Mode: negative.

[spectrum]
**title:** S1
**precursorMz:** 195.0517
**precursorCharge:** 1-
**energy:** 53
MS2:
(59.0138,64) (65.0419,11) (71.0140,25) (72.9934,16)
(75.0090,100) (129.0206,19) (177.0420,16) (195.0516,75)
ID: Fragment formulas: 75.0090 C2H3O3-, 71.0140 C3H3O2-, 59.0138 C2H3O2-. The ion is C6H11O7-. Confidence 0.92. RT 840 s.

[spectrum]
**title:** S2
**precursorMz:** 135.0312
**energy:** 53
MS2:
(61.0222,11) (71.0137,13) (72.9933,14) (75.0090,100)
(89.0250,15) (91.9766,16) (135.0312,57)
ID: Best ion formula, uncertain: C5H3N4O-. This ion alone may not settle the call. RT 843 s.

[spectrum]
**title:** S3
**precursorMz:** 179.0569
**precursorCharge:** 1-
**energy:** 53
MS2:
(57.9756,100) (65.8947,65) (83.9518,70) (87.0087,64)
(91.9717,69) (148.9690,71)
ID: Best ion formula, uncertain: C7H7N4O2-. This scan alone may not settle the call. Much of the strong signal is not assigned to this ion. RT 843 s.

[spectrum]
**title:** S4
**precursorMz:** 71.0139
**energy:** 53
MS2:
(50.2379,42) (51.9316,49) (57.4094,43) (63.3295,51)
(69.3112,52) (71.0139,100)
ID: Best ion formula, uncertain: C3H3O2-. This ion alone may not settle the call. Much of the strong signal is not assigned to this ion. RT 844 s.

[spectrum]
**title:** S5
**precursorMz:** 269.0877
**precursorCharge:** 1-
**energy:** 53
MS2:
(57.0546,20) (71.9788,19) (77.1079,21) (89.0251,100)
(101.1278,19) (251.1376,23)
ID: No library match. Ranked ion formulas (unconfirmed): C9H17O9- 0.18. Neutral losses: C6H12O6 to 89.0251. RT 847 s.

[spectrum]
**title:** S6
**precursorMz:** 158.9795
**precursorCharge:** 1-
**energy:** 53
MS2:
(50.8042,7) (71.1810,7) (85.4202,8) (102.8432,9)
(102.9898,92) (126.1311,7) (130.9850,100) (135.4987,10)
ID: Likely inorganic or metal-containing ion. This scan alone may not settle the call. Confidence 0.78. RT 850 s.

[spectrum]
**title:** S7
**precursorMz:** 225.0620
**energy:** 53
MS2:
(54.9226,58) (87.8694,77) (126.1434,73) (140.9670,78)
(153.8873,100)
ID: Best ion formula, uncertain: C8H9N4O4-. This ion alone may not settle the call. Much of the strong signal is not assigned to this ion. RT 850 s.

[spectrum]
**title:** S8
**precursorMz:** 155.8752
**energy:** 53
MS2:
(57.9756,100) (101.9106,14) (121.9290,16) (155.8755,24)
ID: Likely inorganic or metal-containing ion. Confidence 0.80. RT 850 s.

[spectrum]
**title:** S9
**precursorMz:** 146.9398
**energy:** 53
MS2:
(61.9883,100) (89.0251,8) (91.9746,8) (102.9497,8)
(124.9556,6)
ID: Likely inorganic or metal-containing ion. This scan alone may not settle the call. Confidence 0.78. The spectrum may be mixed. RT 853 s.

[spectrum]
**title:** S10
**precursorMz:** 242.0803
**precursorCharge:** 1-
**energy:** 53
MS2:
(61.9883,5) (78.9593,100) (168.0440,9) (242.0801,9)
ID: Peaks explained: 168.0440 C4H11NO4P-, 78.9593 O3P-. Ion C7H17NO6P-, likely [M-H]- of C7H18NO6P; structure open. Confidence 0.77. RT 853 s.

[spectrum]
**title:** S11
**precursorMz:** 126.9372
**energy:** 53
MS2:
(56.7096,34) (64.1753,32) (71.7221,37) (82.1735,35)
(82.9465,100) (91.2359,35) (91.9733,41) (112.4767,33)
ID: Likely inorganic or metal-containing ion. This scan alone may not settle the call. Confidence 0.78. RT 856 s.

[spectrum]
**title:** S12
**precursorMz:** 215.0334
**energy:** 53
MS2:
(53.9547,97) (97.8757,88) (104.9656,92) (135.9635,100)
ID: Likely inorganic or metal-containing ion. Confidence 0.65. RT 857 s.

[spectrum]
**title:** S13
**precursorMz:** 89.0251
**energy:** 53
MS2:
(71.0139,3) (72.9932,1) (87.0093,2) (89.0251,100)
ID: Ion C3H5O3-, likely [M-H]- of C3H6O3; structure open. Confidence 0.84. RT 860 s.
Ranked candidates for C3H6O3 [M-H]-: Lactic acid, CC(O)C(=O)O: 17%; 1,1-dihydroxypropan-2-one, CC(=O)C(O)O: 8%; Dihydroxyacetone, O=C(CO)CO: 6%; prop-2-ene-1,1,2-triol, C=C(O)C(O)O: 5%; 3,3-dihydroxypropanal, O=CCC(O)O: 4%; something else: 60%

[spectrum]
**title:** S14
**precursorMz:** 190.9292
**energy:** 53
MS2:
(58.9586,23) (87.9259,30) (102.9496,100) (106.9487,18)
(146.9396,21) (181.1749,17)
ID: Likely inorganic or metal-containing ion. Confidence 0.80. RT 860 s.

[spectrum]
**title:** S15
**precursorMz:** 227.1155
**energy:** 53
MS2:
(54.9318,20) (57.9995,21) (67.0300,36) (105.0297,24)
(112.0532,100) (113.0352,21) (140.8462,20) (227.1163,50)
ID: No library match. Ranked ion formulas (unconfirmed): C7H20N2O4P- 0.10. RT 860 s.

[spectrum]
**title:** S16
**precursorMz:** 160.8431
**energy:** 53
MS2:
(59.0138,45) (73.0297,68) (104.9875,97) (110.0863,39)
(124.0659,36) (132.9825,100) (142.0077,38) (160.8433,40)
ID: Likely inorganic or metal-containing ion. Confidence 0.80. The spectrum may be mixed. RT 860 s.

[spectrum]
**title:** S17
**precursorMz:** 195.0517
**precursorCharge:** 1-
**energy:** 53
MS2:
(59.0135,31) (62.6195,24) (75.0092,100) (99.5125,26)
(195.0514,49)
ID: Best ion formula, uncertain: C7H7N4O3-. This scan alone may not settle the call. Confidence 0.77. RT 863 s.

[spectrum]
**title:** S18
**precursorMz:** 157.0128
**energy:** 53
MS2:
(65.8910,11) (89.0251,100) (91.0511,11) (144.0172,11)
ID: Best ion formula, uncertain: C5H2N4NaO-. This ion alone may not settle the call. Much of the strong signal is not assigned to this ion. RT 863 s.

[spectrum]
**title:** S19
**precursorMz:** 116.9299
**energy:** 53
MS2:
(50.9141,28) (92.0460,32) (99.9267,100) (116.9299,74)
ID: Likely inorganic or metal-containing ion. This scan alone may not settle the call. Confidence 0.78. The spectrum may be mixed. RT 863 s.

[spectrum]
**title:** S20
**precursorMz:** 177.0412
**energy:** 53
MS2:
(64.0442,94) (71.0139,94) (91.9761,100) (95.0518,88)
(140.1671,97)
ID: Best ion formula, uncertain: C7H5N4O2-. This ion alone may not settle the call. Much of the strong signal is not assigned to this ion. RT 864 s.

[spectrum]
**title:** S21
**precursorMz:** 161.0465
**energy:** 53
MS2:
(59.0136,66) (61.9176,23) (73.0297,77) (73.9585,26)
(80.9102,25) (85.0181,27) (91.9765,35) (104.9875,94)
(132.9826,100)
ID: Best ion formula, uncertain: C7H5N4O-. This ion alone may not settle the call. Much of the strong signal is not assigned to this ion. The spectrum may be mixed. RT 866 s.

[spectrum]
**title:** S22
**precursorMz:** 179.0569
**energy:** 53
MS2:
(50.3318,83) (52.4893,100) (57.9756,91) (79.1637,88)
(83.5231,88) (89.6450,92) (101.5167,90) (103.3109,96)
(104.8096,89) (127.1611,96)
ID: Best ion formula, uncertain: C7H7N4O2-. This scan alone may not settle the call. Much of the strong signal is not assigned to this ion. RT 866 s.

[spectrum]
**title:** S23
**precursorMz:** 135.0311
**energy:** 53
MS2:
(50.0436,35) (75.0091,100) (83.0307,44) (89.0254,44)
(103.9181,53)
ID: Best ion formula, uncertain: C5H3N4O-. The spectrum may be mixed. RT 867 s.

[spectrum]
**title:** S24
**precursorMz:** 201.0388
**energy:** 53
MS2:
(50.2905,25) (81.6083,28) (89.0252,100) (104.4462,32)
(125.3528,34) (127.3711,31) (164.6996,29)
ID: The ion is C7H6N4NaO2-. This ion alone may not settle the call. Much of the strong signal is not assigned to this ion. RT 867 s.

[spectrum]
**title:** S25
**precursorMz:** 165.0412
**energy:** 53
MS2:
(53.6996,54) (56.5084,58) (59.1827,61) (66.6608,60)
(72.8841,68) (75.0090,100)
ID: Best ion formula, uncertain: C6H5N4O2-. This ion alone may not settle the call. Much of the strong signal is not assigned to this ion. RT 870 s.

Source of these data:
Organism: Rattus norvegicus
Acquired on: Thermo Q Exactive Orbitrap
Health: control (group housed)
Time: 3 weeks treatment
Treatment: fluoxetine
Dose: 15 mg/kg/day
Material: serum
Run details: group: Control
Dataset: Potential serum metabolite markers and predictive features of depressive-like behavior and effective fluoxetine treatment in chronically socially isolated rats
